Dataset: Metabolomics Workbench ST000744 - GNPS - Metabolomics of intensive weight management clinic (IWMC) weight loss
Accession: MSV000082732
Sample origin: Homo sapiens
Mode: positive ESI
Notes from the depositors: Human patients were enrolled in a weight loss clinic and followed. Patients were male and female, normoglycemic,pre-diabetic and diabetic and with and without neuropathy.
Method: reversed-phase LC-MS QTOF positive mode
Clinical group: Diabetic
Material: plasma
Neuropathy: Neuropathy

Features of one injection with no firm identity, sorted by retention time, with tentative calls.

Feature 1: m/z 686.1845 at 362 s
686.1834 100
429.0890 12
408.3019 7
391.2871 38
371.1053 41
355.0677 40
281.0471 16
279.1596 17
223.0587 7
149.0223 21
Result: Likely siloxane background ion. A better scan would help confirm this. Confidence 0.93.

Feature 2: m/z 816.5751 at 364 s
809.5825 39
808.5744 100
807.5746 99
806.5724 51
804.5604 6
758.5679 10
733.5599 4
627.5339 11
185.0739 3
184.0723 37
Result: Tentative composition C44H83NO10P+. This spectrum alone may not be enough to confirm it. Some main peaks are unassigned, so the spectrum may be mixed.

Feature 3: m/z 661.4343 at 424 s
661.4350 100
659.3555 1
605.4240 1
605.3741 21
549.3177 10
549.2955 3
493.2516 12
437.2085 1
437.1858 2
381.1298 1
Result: Unassigned.

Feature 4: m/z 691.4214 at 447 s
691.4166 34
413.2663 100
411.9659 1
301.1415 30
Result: Tentative composition C40H60NaO8+. A better scan would help confirm this. Confidence 0.79.

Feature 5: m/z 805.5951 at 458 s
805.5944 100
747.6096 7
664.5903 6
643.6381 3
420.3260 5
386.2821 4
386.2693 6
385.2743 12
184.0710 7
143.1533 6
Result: Tentative composition C47H83NO7P+. The selected precursor is its M+1 isotope peak.

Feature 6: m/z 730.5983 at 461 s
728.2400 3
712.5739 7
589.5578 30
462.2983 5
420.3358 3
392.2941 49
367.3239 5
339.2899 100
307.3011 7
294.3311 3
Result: Ranked ion formulas (unconfirmed): C45H80NO6+ (score 0.47, explains 69%).

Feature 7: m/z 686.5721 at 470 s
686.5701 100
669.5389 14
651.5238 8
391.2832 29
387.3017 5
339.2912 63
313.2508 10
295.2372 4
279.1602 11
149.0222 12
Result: Tentative composition C43H76NO5+. Likely class: Glycerolipids. A better scan would help confirm this. Confidence 0.81.
Annotated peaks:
686.5701 C43H76NO5+ (precursor)
391.2832 C24H39O4+
339.2912 C24H37N+•
313.2508 C22H33O+
279.1602 C16H23O4+
149.0222 C8H5O3+

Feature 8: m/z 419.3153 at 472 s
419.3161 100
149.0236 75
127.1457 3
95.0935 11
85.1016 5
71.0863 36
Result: Likely formula C26H42O4 ([M+H]+, ion C26H43O4+). Likely class: Benzene and substituted derivatives. Confidence 0.77.
Possible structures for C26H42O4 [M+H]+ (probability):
Diisononyl phthalate, CC(C)CCCCCCOC(=O)c1ccccc1C(=O)OCCCCCCC(C)C 0.32
Maxacalcitol, C=C1C(=CC=C2CCCC3(C)C2CCC3C(C)OCCC(C)(C)O)CC(O)CC1O 0.08
not listed 0.60
Annotated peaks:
419.3161 C26H43O4+ (precursor)
149.0236 C8H5O3+
85.1016 C6H13+
71.0863 C5H11+

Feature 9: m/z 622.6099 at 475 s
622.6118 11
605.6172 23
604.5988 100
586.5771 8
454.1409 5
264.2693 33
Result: Probably Cer 40:1;O2, C40H79NO3, as [M+H]+. Confidence 0.78.
Annotated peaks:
622.6118 C40H80NO3+ (precursor)
604.5988 C40H78NO2+ (H2O lost)
264.2693 C18H34N+

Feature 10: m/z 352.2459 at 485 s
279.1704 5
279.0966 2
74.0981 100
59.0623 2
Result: Tentative composition C20H34NO4+. A better scan would help confirm this.

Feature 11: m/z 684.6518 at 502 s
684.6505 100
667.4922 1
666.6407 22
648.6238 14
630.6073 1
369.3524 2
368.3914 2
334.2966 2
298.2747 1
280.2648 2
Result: Tentatively the lipid Cer 42:0;O4 (C42H85NO5, [M+H]+). Confidence 0.56.
Annotated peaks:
684.6505 C42H86NO5+ (precursor)
666.6407 C42H84NO4+ (H2O lost)
648.6238 C42H82NO3+ (2 H2O lost)
369.3524 C27H45+
334.2966 C18H40NO4+
280.2648 C18H34NO+

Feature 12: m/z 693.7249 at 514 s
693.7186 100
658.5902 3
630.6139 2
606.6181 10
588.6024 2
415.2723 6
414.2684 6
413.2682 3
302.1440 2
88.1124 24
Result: Fragments with one fitting formula: 88.1124 C5H14N+. Ranked ion formulas (unconfirmed): C45H93N2O2+ (score 0.26, explains 35%).

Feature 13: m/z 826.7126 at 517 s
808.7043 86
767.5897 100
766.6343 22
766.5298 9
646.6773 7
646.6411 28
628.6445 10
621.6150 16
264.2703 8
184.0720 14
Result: The ion is C49H96NO8+. Confidence 0.93.
Annotated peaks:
808.7043 C49H94NO7+ (H2O lost)
766.6343 C46H86O8+•
646.6411 C47H82+•
621.6150 C41H81O3+
184.0720 C9H12O4+•

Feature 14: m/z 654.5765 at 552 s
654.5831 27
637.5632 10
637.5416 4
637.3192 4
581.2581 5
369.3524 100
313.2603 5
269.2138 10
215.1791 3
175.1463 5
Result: Tentatively the lipid CE 16:2;O (C43H72O3, [M+NH4]+). Confidence 0.50.
Annotated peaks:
654.5831 C43H76NO3+ (precursor)
369.3524 C27H45+
269.2138 C19H27N+•

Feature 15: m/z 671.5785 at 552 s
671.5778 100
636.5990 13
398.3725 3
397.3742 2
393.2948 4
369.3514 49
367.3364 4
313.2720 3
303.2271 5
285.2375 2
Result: Probably CE 20:5, C47H74O2, as [M+H]+. A better scan would help confirm this. Confidence 0.71.
Annotated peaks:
671.5778 C47H75O2+ (precursor)
369.3514 C27H45+
367.3364 C27H43+

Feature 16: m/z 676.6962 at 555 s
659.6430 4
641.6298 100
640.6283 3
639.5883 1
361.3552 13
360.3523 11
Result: Likely inorganic or metal-containing ion. Confidence 0.80.

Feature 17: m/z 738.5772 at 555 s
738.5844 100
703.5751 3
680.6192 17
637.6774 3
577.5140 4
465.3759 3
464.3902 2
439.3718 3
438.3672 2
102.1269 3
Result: Fragments with one fitting formula: 102.1269 C6H16N+.

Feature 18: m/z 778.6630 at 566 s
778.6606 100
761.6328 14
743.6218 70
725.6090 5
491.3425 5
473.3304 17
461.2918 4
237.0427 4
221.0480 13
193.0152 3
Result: Losses from the precursor: NH3 to 761.6328, H2O + NH3 to 743.6218.

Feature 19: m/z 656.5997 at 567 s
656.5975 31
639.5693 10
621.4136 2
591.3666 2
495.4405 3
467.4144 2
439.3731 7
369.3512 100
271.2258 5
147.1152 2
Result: Ranked ion formulas (unconfirmed): C43H78NO3+ (score 0.67, explains 50%). If C43H78NO3+: peaks explained: 639.5693 C43H75O3+, 369.3512 C27H45+, 271.2258 C16H31O3+.

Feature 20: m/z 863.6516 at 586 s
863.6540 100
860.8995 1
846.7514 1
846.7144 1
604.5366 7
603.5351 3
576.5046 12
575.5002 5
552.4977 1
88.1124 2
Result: Tentative composition C53H92KO6+.
Annotated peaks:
863.6540 C53H92KO6+ (precursor)
604.5366 C41H73K+•
603.5351 C39H71O4+
576.5046 C39H69K+•
575.5002 C37H67O4+

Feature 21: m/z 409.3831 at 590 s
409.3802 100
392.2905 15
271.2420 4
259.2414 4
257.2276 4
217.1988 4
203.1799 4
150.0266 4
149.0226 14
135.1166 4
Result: Tentative composition C30H49+. This spectrum alone may not be enough to confirm it.

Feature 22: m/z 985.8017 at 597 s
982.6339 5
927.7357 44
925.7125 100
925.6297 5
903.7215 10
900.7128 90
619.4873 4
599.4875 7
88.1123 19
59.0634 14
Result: Tentative composition C63H105N2O6+. Another ion of the same compound would help confirm this.

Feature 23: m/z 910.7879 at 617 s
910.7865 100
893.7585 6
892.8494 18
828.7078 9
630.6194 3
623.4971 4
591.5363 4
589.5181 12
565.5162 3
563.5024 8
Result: The ion is C58H104NO6+. Likely class: Glycerolipids. Confidence 0.99.
Annotated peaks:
910.7865 C58H104NO6+ (precursor)
893.7585 C58H101O6+ (NH3 lost)
828.7078 C52H94NO6+ (C6H10 lost)
630.6194 C42H80NO2+
589.5181 C38H69O4+
565.5162 C36H69O4+
563.5024 C36H67O4+

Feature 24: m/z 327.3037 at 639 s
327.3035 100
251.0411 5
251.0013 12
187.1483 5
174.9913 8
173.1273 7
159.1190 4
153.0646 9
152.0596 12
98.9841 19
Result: Not annotated.

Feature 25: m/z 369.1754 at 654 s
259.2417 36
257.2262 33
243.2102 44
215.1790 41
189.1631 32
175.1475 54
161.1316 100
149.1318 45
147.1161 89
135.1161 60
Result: Fragments with one fitting formula: 161.1316 C12H17+, 149.1318 C11H17+, 147.1161 C11H15+, 135.1161 C10H15+.

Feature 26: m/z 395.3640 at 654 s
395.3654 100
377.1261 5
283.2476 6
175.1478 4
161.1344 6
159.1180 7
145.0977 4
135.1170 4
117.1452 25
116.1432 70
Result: Fragments with one fitting formula: 135.1170 C10H15+, 116.1432 C7H18N+.

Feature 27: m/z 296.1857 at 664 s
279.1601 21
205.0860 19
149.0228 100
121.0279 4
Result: Likely Dibutyl phthalate, CCCCOC(=O)c1ccccc1C(=O)OCCCC or a close isomer (C16H22O4, [M+NH4]+). Likely class: Benzene and substituted derivatives. Confidence 0.90.
Possible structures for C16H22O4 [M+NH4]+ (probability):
Dibutyl phthalate, CCCCOC(=O)c1ccccc1C(=O)OCCCC 0.45
Diisobutyl phthalate, CC(C)COC(=O)c1ccccc1C(=O)OCC(C)C 0.03
not listed 0.52
Annotated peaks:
279.1601 C16H23O4+ (NH3 lost)
149.0228 C8H5O3+

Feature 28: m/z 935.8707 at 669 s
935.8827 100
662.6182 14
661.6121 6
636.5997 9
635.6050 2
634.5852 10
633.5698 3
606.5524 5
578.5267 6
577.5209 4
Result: Tentative composition C58H115N2O6+. Another ion of the same compound would help confirm this. Confidence 0.81.
Annotated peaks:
935.8827 C58H115N2O6+ (precursor)
661.6121 C43H81O4+
635.6050 C40H79N2O3+
633.5698 C40H75NO4+•
577.5209 C37H69O4+

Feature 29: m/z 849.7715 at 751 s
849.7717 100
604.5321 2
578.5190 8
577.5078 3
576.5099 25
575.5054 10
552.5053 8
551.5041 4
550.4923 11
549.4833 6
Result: Tentative composition C53H102NO6+.
